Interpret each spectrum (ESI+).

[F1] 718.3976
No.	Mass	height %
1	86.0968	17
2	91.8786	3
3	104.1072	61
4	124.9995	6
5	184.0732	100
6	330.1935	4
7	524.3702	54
Small ions: 104.1072 C5H14NO+, 86.0968 C5H12N+. Commonly read as 104.1072 (choline), though other structures fit. Retention time: 2.5 min.

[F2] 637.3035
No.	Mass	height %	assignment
1	57.0705	16	C4H9+
2	83.0496	22	C5H7O+
3	86.0967	3
4	91.0550	2	C7H7+
5	105.0694	2	C8H9+
6	147.1165	32	C11H15+
7	151.0139	3
8	184.0726	7	C9H12O4+•
9	219.1737	2
10	251.0468	2	C12H12O4P+
11	260.9931	6	C5H11O8P2+
12	337.0232	37	C11H15O8P2+
13	393.0842	24
14	413.0559	3	C17H19O8P2+
15	469.1183	6	C21H27O8P2+ (loss of C12H24)
16	525.1795	10	C25H35O8P2+ (loss of C8H16)
17	581.2424	12	C29H43O8P2+ (loss of C4H8)
18	637.3046	100	precursor
Best ion formula, uncertain: C33H51O8P2+. (p = 0.67). Retention time: 2.5 min.
Candidates for C33H50O8P2 [M+H]+, with the chance of each: 0.38 CC(C)(C)c1ccc(OP2(=O)OCC3(CO2)COP(=O)(Oc2ccc(C(C)(C)C)cc2C(C)(C)C)OC3)c(C(C)(C)C)c1 | 0.04 CC(C)(C)c1cccc(C(C)(C)C)c1OP1(=O)OCC2(CO1)COP(=O)(Oc1c(C(C)(C)C)cccc1C(C)(C)C)OC2 (in silico) | 0.58 other

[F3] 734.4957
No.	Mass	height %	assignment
1	86.0967	20	C5H12N+
2	104.1069	7	C5H14NO+
3	124.9998	5	C2H6O4P+
4	184.0730	100	C5H15NO4P+
5	734.4965	13	precursor
Probably PS 32:1, C38H72NO10P, as [M+H]+. (p = 0.89). Retention time: 2.5 min.

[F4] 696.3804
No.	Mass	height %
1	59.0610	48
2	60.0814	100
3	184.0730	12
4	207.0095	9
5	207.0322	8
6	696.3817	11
Small ions: 60.0814 C3H10N+, 59.0610 C2H7N2+. Retention time: 2.5 min.

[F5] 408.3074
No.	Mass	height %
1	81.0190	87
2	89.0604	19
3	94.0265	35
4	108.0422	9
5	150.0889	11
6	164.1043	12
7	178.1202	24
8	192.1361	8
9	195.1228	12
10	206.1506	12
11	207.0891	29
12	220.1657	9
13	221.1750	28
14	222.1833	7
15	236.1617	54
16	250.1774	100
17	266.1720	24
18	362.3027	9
Small ions: 89.0604 C4H9O2+. Commonly read as 89.0604 (polyethylene glycol unit), though other structures fit. Retention time: 2.6 min.

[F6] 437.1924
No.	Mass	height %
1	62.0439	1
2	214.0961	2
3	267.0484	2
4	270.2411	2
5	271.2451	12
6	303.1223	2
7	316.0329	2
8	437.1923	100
C24H30NaO6+; most likely C24H30O6 as [M+Na]+. No structure assigned. Retention time: 2.6 min.

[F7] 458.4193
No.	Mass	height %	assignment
1	57.0705	10	C4H9+
2	67.0549	1
3	69.0705	2	C5H9+
4	71.0860	10	C5H11+
5	81.0702	5	C6H9+
6	83.0858	2	C6H11+
7	85.1015	6	C6H13+
8	95.0858	6	C7H11+
9	97.1016	1
10	98.0966	12	C6H12N+
11	109.1010	2	C8H13+
12	116.1071	4	C6H14NO+
13	156.1382	8	C9H18NO+
14	174.1485	24	C9H20NO2+
15	325.3092	41
16	458.4193	100	precursor
Composition C27H56NO4+; not identified further. Class: Fatty Acyls. (p = 0.98). Retention time: 2.6 min.

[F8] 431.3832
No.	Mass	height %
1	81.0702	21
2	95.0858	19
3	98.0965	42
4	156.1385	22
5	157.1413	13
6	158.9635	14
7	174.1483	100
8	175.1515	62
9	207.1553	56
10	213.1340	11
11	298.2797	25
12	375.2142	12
Small ions: 156.1385 C9H18NO+, 98.0965 C6H12N+, 95.0858 C7H11+, 81.0702 C6H9+. Retention time: 2.7 min.

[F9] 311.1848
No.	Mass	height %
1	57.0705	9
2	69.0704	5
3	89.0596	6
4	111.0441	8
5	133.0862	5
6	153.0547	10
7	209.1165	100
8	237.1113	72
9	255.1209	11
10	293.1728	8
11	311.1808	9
C17H27O5+; most likely C17H26O5 as [M+H]+. No structure assigned. Retention time: 2.7 min.

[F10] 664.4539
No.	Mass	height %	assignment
1	86.0970	15	C5H12N+
2	124.9998	5	C2H6O4P+
3	184.0728	100	C5H15NO4P+
4	208.2238	8
5	208.2464	6
6	664.4523	11	precursor
Probably PC 26:1;O, C34H66NO9P, as [M+H]+. (p = 0.76). Retention time: 2.8 min.

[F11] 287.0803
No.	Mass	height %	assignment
1	79.0544	3
2	81.0701	12	C6H9+
3	97.0053	21	CH6O3P+ (loss of C8H15O3P)
4	99.0806	6	C6H11O+ (loss of C3H10O5P2)
5	111.0209	4
6	135.0207	5	C4H8O3P+ (loss of C5H13O3P)
7	177.0671	100	C7H14O3P+ (loss of C2H7O3P)
8	287.0798	33	precursor
[M+H]+ of C9H20O6P2; a weak lead is CCC1(COP(C)(=O)OC)COP(C)(=O)OC1 or something close to it. Class: Organooxygen compounds. (p = 0.53). Retention time: 2.8 min.
Candidates for C9H20O6P2 [M+H]+, with the chance of each: 0.48 CCC1(COP(C)(=O)OC)COP(C)(=O)OC1 | 0.52 other

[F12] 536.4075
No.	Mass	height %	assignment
1	60.0815	4
2	86.0970	17	C5H12N+
3	104.1071	100	C5H14NO+
4	124.9994	7	C2H6O4P+
5	184.0728	20	C5H15NO4P+
6	536.4075	42	precursor
Probably LPC O-20:1, C28H58NO6P, as [M+H]+. (p = 0.87). Retention time: 2.9 min.

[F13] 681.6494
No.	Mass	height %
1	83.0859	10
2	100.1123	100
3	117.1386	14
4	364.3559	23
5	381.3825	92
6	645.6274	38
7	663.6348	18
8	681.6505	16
[M+H]+ of C42H84N2O4; a weak lead is CCCCCCC(O)CCCCCCCCCCC(=O)NCCCCCCNC(=O)CCCCCCCCCCC(O)CCCCCC or something close to it. Retention time: 3.2 min.

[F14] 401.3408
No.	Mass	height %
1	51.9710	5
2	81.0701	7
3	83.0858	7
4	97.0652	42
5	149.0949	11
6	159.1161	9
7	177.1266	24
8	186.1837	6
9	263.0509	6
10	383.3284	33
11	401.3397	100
Composition C27H45O2+; not identified further. This scan alone may not settle the call. Retention time: 3.2 min.

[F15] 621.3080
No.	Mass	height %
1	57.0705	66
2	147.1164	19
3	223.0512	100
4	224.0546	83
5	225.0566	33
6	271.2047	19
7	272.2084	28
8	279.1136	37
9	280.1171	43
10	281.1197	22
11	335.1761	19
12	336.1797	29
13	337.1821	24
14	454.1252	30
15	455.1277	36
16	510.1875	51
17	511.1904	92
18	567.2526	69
Composition C33H51O7P2+; not identified further. This scan alone may not settle the call. Much of the strong signal is not assigned to this ion. Retention time: 3.5 min.

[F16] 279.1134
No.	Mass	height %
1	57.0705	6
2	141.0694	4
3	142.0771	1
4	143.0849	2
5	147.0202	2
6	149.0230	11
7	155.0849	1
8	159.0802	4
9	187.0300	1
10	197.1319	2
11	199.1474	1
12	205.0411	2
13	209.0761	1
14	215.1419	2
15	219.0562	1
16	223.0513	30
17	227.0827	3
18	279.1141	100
Ranked ion formulas (unconfirmed): C15H20O3P+, score 0.26. Precursor loses C4H8 to 223.0513. Small ions: 57.0705 C4H9+. Retention time: 3.5 min.

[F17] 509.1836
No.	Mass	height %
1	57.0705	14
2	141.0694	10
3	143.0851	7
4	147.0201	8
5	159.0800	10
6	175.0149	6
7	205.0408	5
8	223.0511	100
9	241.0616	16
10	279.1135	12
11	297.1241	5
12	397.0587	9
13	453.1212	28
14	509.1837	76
Reads as metal adduct ion. (p = 0.66). Retention time: 3.5 min.

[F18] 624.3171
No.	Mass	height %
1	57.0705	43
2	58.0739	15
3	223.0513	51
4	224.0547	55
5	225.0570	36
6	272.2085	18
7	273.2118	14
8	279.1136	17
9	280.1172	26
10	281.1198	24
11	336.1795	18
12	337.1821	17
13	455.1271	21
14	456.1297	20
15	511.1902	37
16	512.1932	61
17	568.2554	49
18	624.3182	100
Small ions: 57.0705 C4H9+. Retention time: 3.5 min.

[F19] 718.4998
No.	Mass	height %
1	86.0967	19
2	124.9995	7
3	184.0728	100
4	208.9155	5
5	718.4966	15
Ranked ion formulas (unconfirmed): C38H73NO9P+, score 0.78. The first would be C38H72NO9P as [M+H]+. Under C38H73NO9P+: assigned ions: 184.0728 C5H15NO4P+, 124.9995 C2H6O4P+, 86.0967 C5H12N+. Retention time: 3.7 min.

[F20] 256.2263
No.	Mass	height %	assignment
1	57.0705	15	C4H9+ (loss of C11H21NO2)
2	64.9188	14
3	67.0548	24	C5H7+ (loss of C10H23NO2)
4	69.0705	69	C5H9+ (loss of C10H21NO2)
5	81.0703	72	C6H9+ (loss of C9H21NO2)
6	83.0858	43	C6H11+ (loss of C9H19NO2)
7	95.0854	100	C7H11+ (loss of C8H19NO2)
8	97.1016	73	C7H13+ (loss of C8H17NO2)
9	109.1014	55	C8H13+ (loss of C7H17NO2)
10	111.1169	48	C8H15+ (loss of C7H15NO2)
11	121.1012	29	C9H13+ (loss of C6H17NO2)
12	123.1173	16	C9H15+ (loss of C6H15NO2)
13	137.1310	14
14	139.1112	23	C9H15O+ (loss of C6H15NO)
15	203.1795	27	C15H23+ (loss of 2 H2O + NH3)
16	207.9773	70
17	221.1898	22	C15H25O+ (loss of H2O + NH3)
18	256.2292	20	precursor
C15H30NO2+; most likely C15H26O2 as [M+NH4]+. No structure assigned. (p = 0.84). Retention time: 3.7 min.

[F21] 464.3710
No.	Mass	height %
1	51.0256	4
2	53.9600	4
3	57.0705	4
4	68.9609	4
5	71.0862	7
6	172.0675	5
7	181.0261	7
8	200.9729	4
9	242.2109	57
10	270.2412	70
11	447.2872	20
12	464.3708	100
Best ion formula, uncertain: C26H51NNaO4+. This ion alone may not settle the call. Retention time: 3.7 min.

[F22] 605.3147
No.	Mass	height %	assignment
1	57.0705	6	C4H9+
2	85.0653	16	C5H9O+
3	149.0368	4	C5H10O3P+
4	161.0956	31	C11H13O+
5	213.0672	32	C10H14O3P+
6	225.0675	24	C11H14O3P+
7	233.1089	6
8	251.1194	8
9	269.1297	27	C14H22O3P+
10	276.7885	3
11	279.1144	14	C15H20O3P+
12	335.1743	5	C12H33O6P2+
13	399.1478	33	C19H29O5P2+
14	474.8279	4
15	605.3135	100	precursor
Tentatively Bis (2,4-di-tert-butylphenyl) pentaerythritol diphosphite, CC(C)(C)c1ccc(OP2OCC3(CO2)COP(Oc2ccc(C(C)(C)C)cc2C(C)(C)C)OC3)c(C(C)(C)C)c1 (C33H50O6P2, [M+H]+). (p = 0.67). Retention time: 3.9 min.
Candidates for C33H50O6P2 [M+H]+, with the chance of each: 0.67 Bis (2,4-di-tert-butylphenyl) pentaerythritol diphosphite, CC(C)(C)c1ccc(OP2OCC3(CO2)COP(Oc2ccc(C(C)(C)C)cc2C(C)(C)C)OC3)c(C(C)(C)C)c1 | 0.33 other

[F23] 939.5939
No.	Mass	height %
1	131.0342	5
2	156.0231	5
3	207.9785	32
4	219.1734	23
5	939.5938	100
Best ion formula, uncertain: C56H84NaO10+. This ion alone may not settle the call. Retention time: 4.1 min.

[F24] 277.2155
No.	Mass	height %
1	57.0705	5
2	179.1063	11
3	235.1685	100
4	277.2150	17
C18H29O2+; most likely C18H28O2 as [M+H]+. No structure assigned. Retention time: 4.3 min.

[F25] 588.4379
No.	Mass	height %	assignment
1	60.0813	7	C3H10N+
2	86.0969	48	C5H12N+
3	89.8745	5
4	104.1071	75	C5H14NO+
5	124.9995	28	C2H6O4P+
6	181.0251	9
7	184.0730	42	C5H15NO4P+
8	420.8670	7
9	588.4363	100	precursor
Tentatively the lipid LPC O-24:3 (C32H63NO6P, [M]+). (p = 0.50). Retention time: 4.3 min.

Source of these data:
Sample origin: Homo sapiens
MS platform: Q-Exactive HF
Study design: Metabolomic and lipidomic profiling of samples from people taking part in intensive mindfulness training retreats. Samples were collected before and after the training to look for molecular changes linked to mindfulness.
Time: before training
Treatment: before mindfulness training (control)
Dataset: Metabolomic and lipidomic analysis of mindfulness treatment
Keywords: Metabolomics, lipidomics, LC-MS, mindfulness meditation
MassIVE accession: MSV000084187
